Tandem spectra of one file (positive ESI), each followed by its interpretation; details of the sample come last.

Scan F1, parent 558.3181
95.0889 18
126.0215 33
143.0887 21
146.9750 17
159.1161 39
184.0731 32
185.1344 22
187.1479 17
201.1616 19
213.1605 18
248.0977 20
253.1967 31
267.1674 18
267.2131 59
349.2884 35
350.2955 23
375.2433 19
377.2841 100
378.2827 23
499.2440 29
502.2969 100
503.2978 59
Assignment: A weak lead: PC 18:1, C26H50NO8P, [M+Na]+. This scan alone may not settle the call. Eluted at 290 s.
Peaks:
  159.1161 C12H15+
  187.1479 C14H19+
  499.2440 C23H41NaO8P+ loss of C3H9N

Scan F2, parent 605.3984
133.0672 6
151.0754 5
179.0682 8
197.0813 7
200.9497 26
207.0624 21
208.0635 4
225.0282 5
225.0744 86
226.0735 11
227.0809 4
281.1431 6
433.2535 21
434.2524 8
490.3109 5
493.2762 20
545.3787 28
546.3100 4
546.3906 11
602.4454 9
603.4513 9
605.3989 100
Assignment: Tentative composition C33H58NaO8+. Eluted at 516 s.
Peaks:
  151.0754 C9H11O2+
  179.0682 C8H12NaO3+
  197.0813 C10H13O4+
  207.0624 C9H12NaO4+
  225.0744 C11H13O5+
  433.2535 C23H38NaO6+
  493.2762 C25H42NaO8+
  545.3787 C31H54NaO6+ loss of C2H4O2
  605.3989 C33H58NaO8+ precursor

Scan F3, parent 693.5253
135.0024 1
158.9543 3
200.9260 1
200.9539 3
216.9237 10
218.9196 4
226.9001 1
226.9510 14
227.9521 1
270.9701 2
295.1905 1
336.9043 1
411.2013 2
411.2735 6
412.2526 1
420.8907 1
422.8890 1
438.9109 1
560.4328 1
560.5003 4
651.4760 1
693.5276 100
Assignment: Reads as inorganic or metal-containing ion. This scan alone may not settle the call. Eluted at 564 s.

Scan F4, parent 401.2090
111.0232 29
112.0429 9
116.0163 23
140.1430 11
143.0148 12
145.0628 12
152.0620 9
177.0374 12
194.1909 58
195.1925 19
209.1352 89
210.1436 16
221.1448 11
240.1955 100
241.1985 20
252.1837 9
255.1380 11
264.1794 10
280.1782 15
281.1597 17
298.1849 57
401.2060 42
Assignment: Mass differences fit C6H12O6 to 221.1448. Small ions: 140.1430 C9H18N+. Candidate ion formulas, none certain: C19H33N2O5S+, score 0.09. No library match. Eluted at 275 s.

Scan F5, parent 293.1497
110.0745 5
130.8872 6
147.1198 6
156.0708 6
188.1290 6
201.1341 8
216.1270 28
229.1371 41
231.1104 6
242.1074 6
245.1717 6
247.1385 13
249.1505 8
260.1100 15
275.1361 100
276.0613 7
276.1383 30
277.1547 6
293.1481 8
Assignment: Tentative composition C15H21N2O4+. The call may need more than this one scan. Eluted at 146 s.

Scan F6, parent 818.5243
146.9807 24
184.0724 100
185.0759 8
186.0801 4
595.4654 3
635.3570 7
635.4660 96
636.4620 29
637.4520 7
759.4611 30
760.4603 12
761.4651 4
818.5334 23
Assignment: Tentative composition C44H78NNaO9P+. Eluted at 448 s.
Peaks:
  146.9807 C2H5NaO4P+
  760.4603 C41H70NaO9P+•
  818.5334 C44H78NNaO9P+ precursor

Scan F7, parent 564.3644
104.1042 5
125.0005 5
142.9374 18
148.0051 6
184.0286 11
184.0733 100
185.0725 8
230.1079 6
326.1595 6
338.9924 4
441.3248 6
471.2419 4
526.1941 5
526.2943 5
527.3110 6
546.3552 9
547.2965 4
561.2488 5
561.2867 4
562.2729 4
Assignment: Likely formula C28H54NO8P ([M+H]+, ion C28H55NO8P+). Eluted at 317 s.
Peaks:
  125.0005 C2H6O4P+
  184.0286 C8H9O3P+•
  184.0733 C5H15NO4P+
  546.3552 C28H53NO7P+ loss of H2O

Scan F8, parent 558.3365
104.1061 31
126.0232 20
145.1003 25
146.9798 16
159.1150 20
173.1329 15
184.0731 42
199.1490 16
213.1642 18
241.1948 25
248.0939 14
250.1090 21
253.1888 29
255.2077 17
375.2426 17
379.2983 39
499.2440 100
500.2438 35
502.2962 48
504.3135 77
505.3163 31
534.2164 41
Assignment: Small ions: 173.1329 C13H17+, 145.1003 C11H13+, 104.1061 C5H14NO+. Commonly read as 104.1061 (choline), though other structures fit. Formula: undetermined. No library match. Eluted at 295 s.

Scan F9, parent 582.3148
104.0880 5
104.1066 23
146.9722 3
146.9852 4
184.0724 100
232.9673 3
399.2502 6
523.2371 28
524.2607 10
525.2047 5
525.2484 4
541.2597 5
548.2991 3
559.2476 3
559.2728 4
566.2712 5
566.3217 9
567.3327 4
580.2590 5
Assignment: Tentative composition C28H50NNaO8P+. Eluted at 304 s.
Peaks:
  104.1066 C5H14NO+

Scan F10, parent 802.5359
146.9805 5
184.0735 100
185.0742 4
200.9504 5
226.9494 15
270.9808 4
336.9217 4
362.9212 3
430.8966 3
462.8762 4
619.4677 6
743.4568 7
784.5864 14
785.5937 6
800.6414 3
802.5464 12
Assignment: The ion is C44H78NNaO8P+. This scan alone may not settle the call. Eluted at 555 s.
Peaks:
  146.9805 C2H5NaO4P+
  743.4568 C41H69NaO8P+ loss of C3H9N

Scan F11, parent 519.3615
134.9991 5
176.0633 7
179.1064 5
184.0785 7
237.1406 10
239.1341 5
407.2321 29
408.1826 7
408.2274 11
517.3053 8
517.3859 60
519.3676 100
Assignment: Tentative composition C29H52NaO6+. This scan alone may not settle the call. Eluted at 523 s.

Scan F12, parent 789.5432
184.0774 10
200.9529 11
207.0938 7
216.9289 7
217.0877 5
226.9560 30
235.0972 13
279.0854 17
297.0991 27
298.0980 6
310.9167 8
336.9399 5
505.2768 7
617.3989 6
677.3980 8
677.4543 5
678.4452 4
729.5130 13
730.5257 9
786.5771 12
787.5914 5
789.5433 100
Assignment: Tentative composition C46H78O8P+. This ion alone may not settle the call. Eluted at 570 s.

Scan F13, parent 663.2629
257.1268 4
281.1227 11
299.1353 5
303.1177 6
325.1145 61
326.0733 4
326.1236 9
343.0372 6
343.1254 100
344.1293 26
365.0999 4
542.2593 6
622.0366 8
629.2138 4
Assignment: Tentative composition C32H40N4NaO10+. Eluted at 210 s.
Peaks:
  542.2593 C30H37N3NaO5+

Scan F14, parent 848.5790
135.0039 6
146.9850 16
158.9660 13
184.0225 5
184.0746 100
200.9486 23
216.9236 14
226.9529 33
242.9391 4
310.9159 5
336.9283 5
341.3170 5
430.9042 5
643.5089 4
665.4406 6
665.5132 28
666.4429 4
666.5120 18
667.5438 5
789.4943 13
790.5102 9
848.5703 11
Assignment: Likely formula C48H82NO9P ([M+H]+, ion C48H83NO9P+). Eluted at 545 s.
Peaks:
  184.0225 C7H6NO5+
  184.0746 C12H10NO+
  341.3170 C25H41+
  666.4429 C37H65NO7P+
  848.5703 C48H83NO9P+ precursor

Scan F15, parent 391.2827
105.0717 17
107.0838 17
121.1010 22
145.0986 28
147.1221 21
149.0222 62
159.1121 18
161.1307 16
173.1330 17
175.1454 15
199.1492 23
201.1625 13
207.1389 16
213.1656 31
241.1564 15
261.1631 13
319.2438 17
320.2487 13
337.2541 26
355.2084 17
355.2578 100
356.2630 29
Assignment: The ion is C24H39O4+. This scan alone may not settle the call. Eluted at 264 s.

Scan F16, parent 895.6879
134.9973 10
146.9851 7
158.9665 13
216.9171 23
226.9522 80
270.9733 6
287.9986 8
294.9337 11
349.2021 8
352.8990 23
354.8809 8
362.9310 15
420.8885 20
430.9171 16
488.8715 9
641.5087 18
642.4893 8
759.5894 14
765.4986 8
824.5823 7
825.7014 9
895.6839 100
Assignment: Tentative composition C51H96N2O8P+. Much of the strong signal is not assigned to this ion. Eluted at 625 s.

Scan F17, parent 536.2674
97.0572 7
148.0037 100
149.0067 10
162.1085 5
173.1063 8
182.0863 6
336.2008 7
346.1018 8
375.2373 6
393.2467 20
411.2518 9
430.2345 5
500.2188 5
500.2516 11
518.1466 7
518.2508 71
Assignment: Tentatively CC(CCC(=O)NCCS(=O)(=O)O)C1CCC2C3C(O)CC4CC(O)CCC4(C)C3CC(=O)C12C or a related isomer (C26H43NO7S, [M+Na]+). Eluted at 218 s.
Peaks:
  148.0037 C2H7NNaO3S+
  336.2008 C15H30NO7+
  375.2373 C19H35O7+
  518.2508 C26H41NNaO6S+ loss of H2O

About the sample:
Source given for the study: animalia
MS platform: maXis
Preparation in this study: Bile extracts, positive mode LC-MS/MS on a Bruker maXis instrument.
Material: bile
Method: positive mode LC-MS/MS, maXis
Study: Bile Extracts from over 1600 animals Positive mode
Keywords: Bile Acids, Animals, Bile Salts
